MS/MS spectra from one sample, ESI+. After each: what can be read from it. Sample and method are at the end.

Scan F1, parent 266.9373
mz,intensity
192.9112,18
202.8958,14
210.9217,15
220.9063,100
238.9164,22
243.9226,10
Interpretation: Reads as inorganic or metal-containing ion. Retention time: 5.9 min.

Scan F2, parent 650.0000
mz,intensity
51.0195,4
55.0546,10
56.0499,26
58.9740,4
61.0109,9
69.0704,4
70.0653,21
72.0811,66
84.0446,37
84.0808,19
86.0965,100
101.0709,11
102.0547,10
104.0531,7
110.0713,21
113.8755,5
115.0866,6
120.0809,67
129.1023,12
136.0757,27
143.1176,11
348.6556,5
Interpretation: By mass alone: 136.0757 C8H10NO+, 120.0809 C8H10N+, 115.0866 C5H11N2O+, 110.0713 C5H8N3+, 102.0547 C4H8NO2+, 101.0709 C4H9N2O+, 86.0965 C5H12N+, 84.0808 C5H10N+, 84.0446 C4H6NO+, 72.0811 C4H10N+, 70.0653 C4H8N+, 56.0499 C3H6N+, 55.0546 C4H7+. Possible markers: 136.0757 (tyrosine immonium), 120.0809 (phenylalanine immonium), 110.0713 (histidine immonium). No formula scored well. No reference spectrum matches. Retention time: 5.9 min.

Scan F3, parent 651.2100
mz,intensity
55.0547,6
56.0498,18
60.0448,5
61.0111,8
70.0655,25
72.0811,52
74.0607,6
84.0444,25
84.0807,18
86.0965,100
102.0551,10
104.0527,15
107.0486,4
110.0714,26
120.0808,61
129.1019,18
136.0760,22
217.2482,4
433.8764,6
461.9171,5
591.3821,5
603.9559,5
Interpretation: By mass alone: 136.0760 C8H10NO+, 120.0808 C8H10N+, 110.0714 C5H8N3+, 102.0551 C4H8NO2+, 86.0965 C5H12N+, 84.0807 C5H10N+, 84.0444 C4H6NO+, 74.0607 C3H8NO+, 72.0811 C4H10N+, 70.0655 C4H8N+, 56.0498 C3H6N+, 55.0547 C4H7+. Possible markers: 136.0760 (tyrosine immonium), 120.0808 (phenylalanine immonium), 110.0714 (histidine immonium). No formula scored well. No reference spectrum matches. Retention time: 6.0 min.

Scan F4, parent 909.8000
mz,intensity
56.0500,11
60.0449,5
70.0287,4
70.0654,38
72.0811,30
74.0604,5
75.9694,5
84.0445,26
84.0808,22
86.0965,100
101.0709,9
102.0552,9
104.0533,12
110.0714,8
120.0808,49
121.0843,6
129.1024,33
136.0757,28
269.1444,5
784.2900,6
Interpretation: By mass alone: 136.0757 C8H10NO+, 120.0808 C8H10N+, 110.0714 C5H8N3+, 102.0552 C4H8NO2+, 101.0709 C4H9N2O+, 86.0965 C5H12N+, 84.0808 C5H10N+, 84.0445 C4H6NO+, 74.0604 C3H8NO+, 72.0811 C4H10N+, 70.0654 C4H8N+, 60.0449 C2H6NO+, 56.0500 C3H6N+. Possible markers: 136.0757 (tyrosine immonium), 120.0808 (phenylalanine immonium), 86.0965 (leucine or isoleucine immonium). No formula scored well. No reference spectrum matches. Retention time: 5.9 min.

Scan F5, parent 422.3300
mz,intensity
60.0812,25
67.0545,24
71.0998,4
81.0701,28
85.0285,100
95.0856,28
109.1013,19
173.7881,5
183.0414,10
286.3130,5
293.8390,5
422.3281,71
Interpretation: By mass alone: 109.1013 C8H13+, 95.0856 C7H11+, 85.0285 C4H5O2+, 81.0701 C6H9+, 67.0545 C5H7+, 60.0812 C3H10N+. Possible markers: 85.0285 (the acylcarnitine marker). Candidate ion formulas, none certain: C22H48NO4S+, score 0.28. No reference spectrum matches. Retention time: 5.9 min.

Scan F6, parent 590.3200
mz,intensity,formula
81.0699,9,C6H9+
86.0964,56,C5H12N+
91.0544,7,C7H7+
91.9268,8,
93.0697,9,C7H9+
104.1071,46,C5H14NO+
146.9818,100,C2H5NaO4P+
214.2473,7,
238.7700,8,
256.2207,8,
319.3223,8,
321.7918,7,
335.2109,8,
407.2581,12,C27H35O3+
531.2477,40,C27H41NaO7P+ loss of C3H9N
Interpretation: A weak lead: LPC 22:6, C30H50NO7P, [M+Na]+. Retention time: 5.9 min.

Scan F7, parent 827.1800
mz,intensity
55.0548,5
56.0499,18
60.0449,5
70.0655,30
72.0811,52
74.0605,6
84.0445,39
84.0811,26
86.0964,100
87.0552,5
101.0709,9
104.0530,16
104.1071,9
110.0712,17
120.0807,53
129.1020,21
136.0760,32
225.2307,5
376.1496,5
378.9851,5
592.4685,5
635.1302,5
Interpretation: By mass alone: 136.0760 C8H10NO+, 120.0807 C8H10N+, 110.0712 C5H8N3+, 104.1071 C5H14NO+, 101.0709 C4H9N2O+, 87.0552 C3H7N2O+, 86.0964 C5H12N+, 84.0811 C5H10N+, 84.0445 C4H6NO+, 74.0605 C3H8NO+, 72.0811 C4H10N+, 70.0655 C4H8N+, 56.0499 C3H6N+, 55.0548 C4H7+. Possible markers: 136.0760 (tyrosine immonium), 120.0807 (phenylalanine immonium), 110.0712 (histidine immonium). No formula scored well. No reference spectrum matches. Retention time: 6.0 min.

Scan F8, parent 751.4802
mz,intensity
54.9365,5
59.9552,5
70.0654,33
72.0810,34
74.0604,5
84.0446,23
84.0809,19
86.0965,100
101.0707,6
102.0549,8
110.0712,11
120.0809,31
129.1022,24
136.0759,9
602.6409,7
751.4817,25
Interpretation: By mass alone: 136.0759 C8H10NO+, 120.0809 C8H10N+, 110.0712 C5H8N3+, 102.0549 C4H8NO2+, 101.0707 C4H9N2O+, 86.0965 C5H12N+, 84.0809 C5H10N+, 84.0446 C4H6NO+, 72.0810 C4H10N+, 70.0654 C4H8N+. Possible markers: 120.0809 (phenylalanine immonium), 86.0965 (leucine or isoleucine immonium), 84.0809 (lysine or pipecolate immonium). No formula scored well. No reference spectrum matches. Retention time: 5.9 min.

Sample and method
Species: Mus musculus
MS platform: Q Exactive
Run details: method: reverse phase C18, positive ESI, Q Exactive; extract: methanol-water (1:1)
Study: ABX 3D Mouse Plates 1-16
MassIVE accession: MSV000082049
